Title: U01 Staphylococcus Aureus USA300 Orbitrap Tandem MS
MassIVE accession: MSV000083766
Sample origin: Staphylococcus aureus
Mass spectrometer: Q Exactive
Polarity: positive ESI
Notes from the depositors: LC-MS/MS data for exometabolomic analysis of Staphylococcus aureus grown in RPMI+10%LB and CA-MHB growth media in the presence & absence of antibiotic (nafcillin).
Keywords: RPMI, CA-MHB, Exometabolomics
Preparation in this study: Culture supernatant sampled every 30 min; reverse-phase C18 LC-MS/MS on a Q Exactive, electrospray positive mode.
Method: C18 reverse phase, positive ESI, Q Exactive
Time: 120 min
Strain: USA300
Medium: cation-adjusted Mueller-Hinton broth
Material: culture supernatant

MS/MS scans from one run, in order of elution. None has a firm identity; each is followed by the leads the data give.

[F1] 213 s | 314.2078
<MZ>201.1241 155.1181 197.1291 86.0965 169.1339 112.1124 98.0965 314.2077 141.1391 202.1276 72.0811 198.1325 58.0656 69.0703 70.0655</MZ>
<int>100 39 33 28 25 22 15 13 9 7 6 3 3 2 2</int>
<ion>"C9H17N2O3+ (loss of C6H11NO)" "C8H15N2O+ (loss of C7H13NO3)" "C10H17N2O2+ (loss of C5H11NO2)" "C5H12N+" "C9H17N2O+ (loss of C6H11NO3)" "C7H14N+" "C6H12N+" "precursor" "C8H17N2+ (loss of C7H11NO4)" "" "C4H10N+" "" "" "" ""</ion>
Call: C15H28N3O4+; most likely C15H27N3O4 as [M+H]+. No structure assigned. Class: Carboxylic acids and derivatives. (p = 0.77)

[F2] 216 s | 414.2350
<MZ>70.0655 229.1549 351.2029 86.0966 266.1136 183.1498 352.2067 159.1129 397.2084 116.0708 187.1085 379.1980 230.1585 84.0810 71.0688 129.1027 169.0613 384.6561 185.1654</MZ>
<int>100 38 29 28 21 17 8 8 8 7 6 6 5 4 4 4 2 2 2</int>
<ion>"C4H8N+" "C11H21N2O3+ (loss of C7H11N3O3)" "C17H27N4O4+ (loss of CH5NO2)" "C5H12N+" "C12H16N3O4+ (loss of C6H16N2O2)" "C10H19N2O+" "" "C7H15N2O2+" "C18H29N4O6+ (loss of NH3)" "C5H10NO2+" "C8H15N2O3+" "C18H27N4O5+ (loss of H2O + NH3)" "" "C5H10N+" "" "" "" "" ""</ion>
Call: C18H32N5O6+; most likely C18H28N4O6 as [M+NH4]+. No structure assigned. Class: Polypeptides. (p = 0.74)

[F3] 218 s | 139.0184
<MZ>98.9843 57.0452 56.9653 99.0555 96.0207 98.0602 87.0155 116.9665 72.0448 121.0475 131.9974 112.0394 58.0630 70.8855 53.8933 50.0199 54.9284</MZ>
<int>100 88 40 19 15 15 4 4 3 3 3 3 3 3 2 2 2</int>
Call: Low-mass fragments fit 57.0452 C2H5N2+. No confident formula. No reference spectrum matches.
